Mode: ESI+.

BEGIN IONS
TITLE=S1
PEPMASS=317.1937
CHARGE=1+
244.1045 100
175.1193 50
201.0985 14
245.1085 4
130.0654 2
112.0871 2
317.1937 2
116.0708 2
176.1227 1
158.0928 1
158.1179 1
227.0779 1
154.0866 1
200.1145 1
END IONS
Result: No formula scored well. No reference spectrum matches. Retention 130 s.

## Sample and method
Source: Streptomyces sp.
Instrument: Q Exactive
Extract: methanol
Time: 14 days
Method: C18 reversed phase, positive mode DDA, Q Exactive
Medium: ISP-2 agar
Material: culture extract
Study: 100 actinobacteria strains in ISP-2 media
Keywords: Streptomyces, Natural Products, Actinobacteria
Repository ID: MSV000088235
